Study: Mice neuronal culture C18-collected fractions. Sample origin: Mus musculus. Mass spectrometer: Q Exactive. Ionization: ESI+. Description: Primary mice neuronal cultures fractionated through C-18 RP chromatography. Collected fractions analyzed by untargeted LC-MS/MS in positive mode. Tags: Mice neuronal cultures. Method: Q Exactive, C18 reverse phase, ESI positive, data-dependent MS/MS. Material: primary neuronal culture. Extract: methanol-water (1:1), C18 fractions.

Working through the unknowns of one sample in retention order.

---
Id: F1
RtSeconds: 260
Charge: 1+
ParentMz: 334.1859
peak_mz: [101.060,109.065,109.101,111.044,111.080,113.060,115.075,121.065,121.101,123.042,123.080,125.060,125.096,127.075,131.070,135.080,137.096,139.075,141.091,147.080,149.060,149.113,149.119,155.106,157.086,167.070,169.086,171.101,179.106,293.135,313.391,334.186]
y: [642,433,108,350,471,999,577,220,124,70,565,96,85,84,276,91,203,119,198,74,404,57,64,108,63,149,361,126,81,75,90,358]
label: ["C5H9O2+","C7H9O+","C8H13+","C6H7O2+","C7H11O+","C6H9O2+","C6H11O2+","C8H9O+","C9H13+",null,"C8H11O+","C7H9O2+","C8H13O+","C7H11O2+","C6H11O3+","C9H11O+ (loss of C6H17NO6)","C9H13O+ (loss of C6H15NO6)","C8H11O2+ (loss of C7H17NO5)","C8H13O2+ (loss of C7H15NO5)","C10H11O+ (loss of C5H17NO6)","C9H9O2+ (loss of C6H19NO5)",null,null,"C9H15O2+ (loss of C6H13NO5)","C8H13O3+ (loss of C7H15NO4)","C9H11O3+ (loss of C6H17NO4)","C9H13O3+ (loss of C6H15NO4)","C9H15O3+ (loss of C6H13NO4)","C11H15O2+ (loss of C4H13NO5)",null,null,"C15H28NO7+ (precursor)"]
Assignment: C15H28NO7+; most likely C15H24O7 as [M+NH4]+. No structure assigned.

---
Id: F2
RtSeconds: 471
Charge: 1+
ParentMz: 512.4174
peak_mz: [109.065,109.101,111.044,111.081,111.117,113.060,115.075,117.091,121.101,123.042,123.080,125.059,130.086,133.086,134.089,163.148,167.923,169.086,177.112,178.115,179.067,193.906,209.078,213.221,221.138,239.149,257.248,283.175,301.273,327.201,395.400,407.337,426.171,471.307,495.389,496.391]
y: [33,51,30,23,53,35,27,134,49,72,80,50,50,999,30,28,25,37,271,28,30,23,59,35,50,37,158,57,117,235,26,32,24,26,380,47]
label: [null,"C8H13+",null,null,"C8H15+",null,null,"C6H13O2+","C9H13+",null,"C8H11O+","C7H9O2+",null,"C6H13O3+",null,null,null,null,"C8H17O4+",null,null,null,null,null,"C10H21O5+",null,"C16H33O2+","C12H27O7+",null,"C14H31O8+ (loss of C12H27N)",null,null,null,null,"C26H55O8+ (loss of NH3)",null]
Assignment: Tentatively Dodecylheptaglycol, CCCCCCCCCCCCOCCOCCOCCOCCOCCOCCOCCO or a related isomer (C26H54O8, [M+NH4]+).
Chance of each structure for C26H54O8 [M+NH4]+: Dodecylheptaglycol, CCCCCCCCCCCCOCCOCCOCCOCCOCCOCCOCCO: 0.60 | other: 0.40

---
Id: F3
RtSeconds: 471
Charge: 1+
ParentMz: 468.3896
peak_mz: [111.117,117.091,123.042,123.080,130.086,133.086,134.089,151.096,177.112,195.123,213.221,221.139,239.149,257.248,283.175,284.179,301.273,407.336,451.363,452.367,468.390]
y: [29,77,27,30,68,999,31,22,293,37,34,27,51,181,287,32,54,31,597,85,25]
label: [null,"C6H13O2+",null,null,null,null,null,null,null,null,null,null,"C10H23O6+","C16H33O2+","C12H27O7+ (loss of C12H27N)",null,null,null,"C24H51O7+ (loss of NH3)",null,"C24H54NO7+ (precursor)"]
Assignment: Tentatively Hexaethylene glycol monododecyl ether, CCCCCCCCCCCCOCCOCCOCCOCCOCCOCCO or a related isomer (C24H50O7, [M+NH4]+). Likely class: Organooxygen compounds.
Chance of each structure for C24H50O7 [M+NH4]+: Hexaethylene glycol monododecyl ether, CCCCCCCCCCCCOCCOCCOCCOCCOCCOCCO: 0.54 | other: 0.46

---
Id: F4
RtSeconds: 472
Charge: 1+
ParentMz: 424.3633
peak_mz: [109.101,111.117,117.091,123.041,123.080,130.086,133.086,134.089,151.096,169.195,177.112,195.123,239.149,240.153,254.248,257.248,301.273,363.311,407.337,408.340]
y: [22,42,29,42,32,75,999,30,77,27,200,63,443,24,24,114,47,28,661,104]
label: [null,"C8H15+",null,null,null,null,null,null,"C6H15O4+",null,null,"C8H19O5+","C10H23O6+ (loss of C12H27N)",null,null,null,null,null,"C22H47O6+ (loss of NH3)",null]
Assignment: [M+NH4]+ of C22H46O6; probably Laureth-5, CCCCCCCCCCCCOCCOCCOCCOCCOCCO or a near isomer.
Chance of each structure for C22H46O6 [M+NH4]+: Laureth-5, CCCCCCCCCCCCOCCOCCOCCOCCOCCO: 0.41 | CCCCCCCCCCC(C)OCCOCCOCCOCCOCCO: 0.17 | CCCCCCCCCC(CC)OCCOCCOCCOCCOCCO: 0.04 | CCCCCCCC(CCCC)OCCOCCOCCOCCOCCO: 0.03 | other: 0.35

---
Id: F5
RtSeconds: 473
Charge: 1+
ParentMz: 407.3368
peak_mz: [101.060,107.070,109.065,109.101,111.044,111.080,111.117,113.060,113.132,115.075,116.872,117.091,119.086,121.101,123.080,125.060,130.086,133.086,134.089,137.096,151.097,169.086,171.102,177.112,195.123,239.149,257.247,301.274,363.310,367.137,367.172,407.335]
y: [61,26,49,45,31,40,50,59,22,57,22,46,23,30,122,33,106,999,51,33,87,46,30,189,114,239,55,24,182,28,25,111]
label: ["C5H9O2+",null,"C7H9O+","C8H13+",null,"C7H11O+","C8H15+","C6H9O2+",null,"C6H11O2+",null,"C6H13O2+",null,null,"C8H11O+",null,null,null,null,null,"C6H15O4+","C9H13O3+",null,null,"C8H19O5+","C10H23O6+ (loss of C12H24)","C16H33O2+ (loss of C6H14O4)",null,"C20H43O5+ (loss of C2H4O)",null,null,"C22H47O6+ (precursor)"]
Assignment: C22H47O6+; most likely C22H46O6 as [M+H]+. No structure assigned.
Chance of each structure for C22H46O6 [M+H]+: Laureth-5, CCCCCCCCCCCCOCCOCCOCCOCCOCCO: 0.30 | CCCCCCCCC(C)CCOCCOCCOCCOCCOCCO: 0.03 | other: 0.67

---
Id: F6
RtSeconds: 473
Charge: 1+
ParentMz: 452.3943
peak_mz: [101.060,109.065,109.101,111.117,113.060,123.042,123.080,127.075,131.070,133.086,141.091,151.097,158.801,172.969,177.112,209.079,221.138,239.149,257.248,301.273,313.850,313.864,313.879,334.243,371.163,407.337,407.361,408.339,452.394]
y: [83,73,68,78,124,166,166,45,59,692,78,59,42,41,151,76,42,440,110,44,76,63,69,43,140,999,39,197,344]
label: ["C5H9O2+","C7H9O+","C8H13+","C8H15+","C6H9O2+",null,"C8H11O+","C7H11O2+","C6H11O3+",null,"C8H13O2+","C6H15O4+",null,null,null,null,null,"C10H23O6+",null,null,null,null,null,null,null,"C22H47O6+ (loss of C2H7N)",null,null,"C24H54NO6+ (precursor)"]
Assignment: Tentative composition C24H54NO6+.
Chance of each structure for C24H50O6 [M+NH4]+: CCCCCCCCCCCCCCOCCOCCOCCOCCOCCO: 0.34 | other: 0.66

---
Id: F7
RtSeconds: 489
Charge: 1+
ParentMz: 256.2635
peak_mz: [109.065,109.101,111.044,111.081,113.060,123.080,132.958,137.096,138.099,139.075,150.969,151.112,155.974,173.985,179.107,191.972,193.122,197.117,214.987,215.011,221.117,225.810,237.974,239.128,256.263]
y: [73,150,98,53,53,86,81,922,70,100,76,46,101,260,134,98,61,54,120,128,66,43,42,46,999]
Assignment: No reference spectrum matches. Ranked ion formulas (unconfirmed): C16H34NO+, score 0.10.

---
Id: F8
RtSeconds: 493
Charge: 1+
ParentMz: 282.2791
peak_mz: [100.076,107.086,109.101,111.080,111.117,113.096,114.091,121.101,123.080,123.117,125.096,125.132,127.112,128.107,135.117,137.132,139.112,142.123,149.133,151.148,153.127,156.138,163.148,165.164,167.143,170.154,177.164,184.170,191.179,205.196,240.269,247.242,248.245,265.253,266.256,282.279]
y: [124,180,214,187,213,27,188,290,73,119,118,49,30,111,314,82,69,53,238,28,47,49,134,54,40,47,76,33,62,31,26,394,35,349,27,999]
label: ["C5H10NO+ (loss of C13H26)","C8H11+ (loss of C10H25NO)","C8H13+ (loss of C10H23NO)","C7H11O+ (loss of C11H25N)","C8H15+ (loss of C10H21NO)","C7H13O+ (loss of C11H23N)","C6H12NO+ (loss of C12H24)","C9H13+ (loss of C9H23NO)","C8H11O+ (loss of C10H25N)","C9H15+ (loss of C9H21NO)","C8H13O+ (loss of C10H23N)","C9H17+ (loss of C9H19NO)","C8H15O+ (loss of C10H21N)","C7H14NO+ (loss of C11H22)","C10H15+ (loss of C8H21NO)","C10H17+ (loss of C8H19NO)","C9H15O+ (loss of C9H21N)","C8H16NO+ (loss of C10H20)","C11H17+ (loss of C7H19NO)","C11H19+ (loss of C7H17NO)","C10H17O+ (loss of C8H19N)","C9H18NO+ (loss of C9H18)",null,"C12H21+ (loss of C6H15NO)","C11H19O+ (loss of C7H17N)","C10H20NO+ (loss of C8H16)",null,"C11H22NO+ (loss of C7H14)",null,"C15H25+ (loss of C3H11NO)","C16H34N+ (loss of C2H2O)","C18H31+ (loss of H2O + NH3)",null,"C18H33O+ (loss of NH3)",null,"C18H36NO+ (precursor)"]
Assignment: A weak lead: FA 18:1 amide, C18H35NO, [M+H]+.

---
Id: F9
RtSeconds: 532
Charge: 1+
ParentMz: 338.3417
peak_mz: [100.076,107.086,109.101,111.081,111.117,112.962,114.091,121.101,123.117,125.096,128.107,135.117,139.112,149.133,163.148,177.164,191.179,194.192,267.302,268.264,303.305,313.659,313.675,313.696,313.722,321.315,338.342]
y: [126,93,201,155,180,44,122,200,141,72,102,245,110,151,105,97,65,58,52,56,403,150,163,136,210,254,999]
label: ["C5H10NO+","C8H11+","C8H13+","C7H11O+","C8H15+",null,"C6H12NO+","C9H13+","C9H15+","C8H13O+","C7H14NO+","C10H15+","C9H15O+ (loss of C13H29N)","C11H17+ (loss of C11H27NO)","C12H19+ (loss of C10H25NO)","C13H21+ (loss of C9H23NO)",null,null,null,"C17H34NO+ (loss of C5H10)","C22H39+ (loss of H2O + NH3)",null,null,null,null,"C22H41O+ (loss of NH3)","C22H44NO+ (precursor)"]
Assignment: A weak lead: FA 22:1 amide, C22H43NO, [M+H]+.

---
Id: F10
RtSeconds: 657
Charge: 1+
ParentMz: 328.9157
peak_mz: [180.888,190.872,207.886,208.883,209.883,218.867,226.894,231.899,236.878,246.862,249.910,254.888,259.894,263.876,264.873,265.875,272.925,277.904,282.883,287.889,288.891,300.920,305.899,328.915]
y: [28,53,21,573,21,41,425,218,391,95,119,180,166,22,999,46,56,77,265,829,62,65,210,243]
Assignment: Reads as inorganic or metal-containing ion.

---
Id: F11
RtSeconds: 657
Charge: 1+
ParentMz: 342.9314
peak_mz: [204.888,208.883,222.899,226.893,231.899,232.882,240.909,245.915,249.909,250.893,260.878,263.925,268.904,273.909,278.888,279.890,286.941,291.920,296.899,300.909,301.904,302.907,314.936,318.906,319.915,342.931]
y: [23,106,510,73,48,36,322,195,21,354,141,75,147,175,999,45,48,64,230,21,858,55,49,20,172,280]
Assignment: Reads as inorganic or metal-containing ion.
